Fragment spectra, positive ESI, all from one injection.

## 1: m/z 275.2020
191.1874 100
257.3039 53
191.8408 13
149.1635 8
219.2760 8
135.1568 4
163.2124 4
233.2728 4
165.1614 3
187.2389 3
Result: Ion formula probably C18H27O2+. A better scan would help confirm this. Much of the strong signal is not assigned to this ion. Observed at 17.0 min.

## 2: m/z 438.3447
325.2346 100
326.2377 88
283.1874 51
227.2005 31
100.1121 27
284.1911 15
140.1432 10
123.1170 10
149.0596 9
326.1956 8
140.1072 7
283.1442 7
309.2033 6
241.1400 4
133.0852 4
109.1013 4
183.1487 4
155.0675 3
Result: Fragments with one fitting formula: 140.1432 C9H18N+, 140.1072 C8H14NO+, 123.1170 C9H15+, 100.1121 C6H14N+. Observed at 17.1 min.

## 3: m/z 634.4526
133.0858 100 C6H13O3+
291.2317 70 C19H31O2+
247.2055 42 C17H27O+
522.4033 38
165.0909 24 C10H13O2+
121.0648 23 C8H9O+
177.1119 21 C8H17O4+
147.0804 14 C10H11O+
103.0390 11 C4H7O3+
209.1171 10 C12H17O3+
149.0960 9 C10H13O+
521.3677 7 C27H53O9+
273.2211 7 C19H29O+
131.0702 6 C6H11O3+
163.1113 5 C11H15O+
335.2581 5 C21H35O3+
191.1065 4 C12H15O2+
193.1223 4
Result: Tentatively Nonoxynol-9, CCCCCCCCCc1ccc(OCCOCCOCCOCCOCCOCCOCCOCCOCCO)cc1 (C33H60O10, [M+NH4]+). Estimated probability 0.51. Observed at 17.1 min.
Structure candidates for C33H60O10 [M+NH4]+, most likely first: Nonoxynol-9, CCCCCCCCCc1ccc(OCCOCCOCCOCCOCCOCCOCCOCCOCCO)cc1 0.51; CCC(C)CCC(CC)c1ccc(OCCOCCOCCOCCOCCOCCOCCOCCOCCO)cc1 0.07; CCC(C)CC(C)(CC)c1ccc(OCCOCCOCCOCCOCCOCCOCCOCCOCCO)cc1 0.06; CCCCCCC(C)(C)c1ccc(OCCOCCOCCOCCOCCOCCOCCOCCOCCO)cc1 0.05; something else 0.31

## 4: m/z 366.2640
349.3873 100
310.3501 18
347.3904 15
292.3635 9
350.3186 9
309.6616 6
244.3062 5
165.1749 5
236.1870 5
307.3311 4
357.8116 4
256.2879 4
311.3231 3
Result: Ion formula probably C21H36NO4+. A better scan would help confirm this. Much of the strong signal is not assigned to this ion. Observed at 17.1 min.

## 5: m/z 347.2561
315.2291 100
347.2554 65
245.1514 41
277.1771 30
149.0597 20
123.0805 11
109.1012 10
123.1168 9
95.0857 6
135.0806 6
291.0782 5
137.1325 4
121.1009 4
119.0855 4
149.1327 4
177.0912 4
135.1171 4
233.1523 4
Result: Mass differences fit CH4O to 315.2291. Fragments with one fitting formula: 123.1168 C9H15+, 109.1012 C8H13+, 95.0857 C7H11+. Observed at 17.2 min.

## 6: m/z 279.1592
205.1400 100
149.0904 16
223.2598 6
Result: Composition C16H23O4+; not identified further. A better scan would help confirm this. Much of the strong signal is not assigned to this ion. Observed at 17.2 min.

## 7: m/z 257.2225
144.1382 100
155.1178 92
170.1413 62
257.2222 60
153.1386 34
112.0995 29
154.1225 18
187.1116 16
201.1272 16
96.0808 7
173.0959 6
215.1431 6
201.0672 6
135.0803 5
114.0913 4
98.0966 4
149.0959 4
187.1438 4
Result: Ranked ion formulas (unconfirmed): C14H29N2O2+, score 0.18. Fragments with one fitting formula: 153.1386 C9H17N2+, 96.0808 C6H10N+. Observed at 17.2 min.

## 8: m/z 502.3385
103.0390 100 C4H7O3+
121.0648 31 C8H9O+
233.1900 22 C16H25O+
165.0910 20 C10H13O2+
277.2164 16 C18H29O2+
147.0804 8 C10H11O+
209.1171 6 C12H17O3+
147.0652 5 C6H11O4+
133.0859 4
Result: Tentatively CC(C)(C)CC(C)(C)c1ccc(OCCOCCOCCOCCOCCOCC(=O)O)cc1 (C26H44O8, [M+NH4]+). Estimated probability 0.68. Observed at 17.2 min.
Structure candidates for C26H44O8 [M+NH4]+, most likely first: CC(C)(C)CC(C)(C)c1ccc(OCCOCCOCCOCCOCCOCC(=O)O)cc1 0.68; CCCCCC(C)(C)c1ccc(OCCOCCOCCOCCOCCOCC(=O)O)cc1 0.05; CCCCCCCCc1ccc(OCCOCCOCCOCCOCCOCC(=O)O)cc1 0.04; something else 0.23

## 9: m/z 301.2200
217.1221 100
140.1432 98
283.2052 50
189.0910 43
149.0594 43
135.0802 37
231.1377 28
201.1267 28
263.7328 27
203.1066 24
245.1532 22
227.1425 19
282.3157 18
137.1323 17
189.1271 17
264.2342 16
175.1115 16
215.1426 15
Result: Fragments with one fitting formula: 137.1323 C10H17+. Observed at 17.3 min.

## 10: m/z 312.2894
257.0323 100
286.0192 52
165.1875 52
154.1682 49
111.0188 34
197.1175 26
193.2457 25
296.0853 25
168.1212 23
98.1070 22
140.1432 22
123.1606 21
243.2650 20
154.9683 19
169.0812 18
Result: Ion formula probably C19H38NO2+. Much of the strong signal is not assigned to this ion. Observed at 17.3 min.

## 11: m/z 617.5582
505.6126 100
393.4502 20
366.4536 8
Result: Likely inorganic or metal-containing ion. A better scan would help confirm this. Estimated probability 0.78. Observed at 17.3 min.

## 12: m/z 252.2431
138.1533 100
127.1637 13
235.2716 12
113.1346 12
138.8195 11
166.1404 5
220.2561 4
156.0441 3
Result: Composition C15H30N3+; not identified further. A better scan would help confirm this. Much of the strong signal is not assigned to this ion. Observed at 17.3 min.

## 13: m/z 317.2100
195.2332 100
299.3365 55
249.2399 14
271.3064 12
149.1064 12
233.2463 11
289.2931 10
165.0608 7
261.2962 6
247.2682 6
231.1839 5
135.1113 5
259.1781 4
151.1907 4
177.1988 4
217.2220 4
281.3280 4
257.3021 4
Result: Composition C20H29O3+; not identified further. A better scan would help confirm this. Much of the strong signal is not assigned to this ion. Observed at 17.4 min.

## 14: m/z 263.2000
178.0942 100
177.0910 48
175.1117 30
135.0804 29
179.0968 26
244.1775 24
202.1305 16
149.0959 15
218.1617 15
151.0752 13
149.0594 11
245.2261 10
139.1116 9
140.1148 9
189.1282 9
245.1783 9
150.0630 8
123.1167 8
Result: Ion formula probably C17H27O2+. Observed at 17.4 min.

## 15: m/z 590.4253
133.0858 100
291.2317 78 C19H31O2+
247.2055 42 C17H27O+
165.0910 37 C10H13O2+
121.0648 31 C8H9O+
177.1120 24
103.0390 21 C4H7O3+
435.3441 18
209.1172 15 C12H17O3+
147.0803 13 C10H11O+
149.0960 9 C10H13O+
140.1433 8
191.1066 7 C12H15O2+
478.3880 7 C29H52NO4+
163.1118 6 C11H15O+
447.2578 6 C22H39O9+
131.0702 5 C6H11O3+
273.2212 5 C19H29O+
Result: Tentatively CCCCCCCCCc1ccc(OCCOCCOCCOCCOCCOCCOCCOCCO)cc1 or a related isomer (C31H56O9, [M+NH4]+). Estimated probability 0.51. Observed at 17.4 min.
Structure candidates for C31H56O9 [M+NH4]+, most likely first: CCCCCCCCCc1ccc(OCCOCCOCCOCCOCCOCCOCCOCCO)cc1 0.26; CCCCCCC(C)(C)c1ccc(OCCOCCOCCOCCOCCOCCOCCOCCO)cc1 0.11; something else 0.63

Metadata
Species: Homo sapiens
MS platform: LTQ Orbitrap Velos
Preparation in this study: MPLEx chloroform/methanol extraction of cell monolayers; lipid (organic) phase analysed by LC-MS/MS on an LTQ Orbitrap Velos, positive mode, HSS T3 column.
Sample metadata: method: lipidomics LC-MS/MS positive mode, HSS T3 column, LTQ Orbitrap Velos; material: primary human airway epithelial cells; treatment: mock infection; time: 24 h
Dataset: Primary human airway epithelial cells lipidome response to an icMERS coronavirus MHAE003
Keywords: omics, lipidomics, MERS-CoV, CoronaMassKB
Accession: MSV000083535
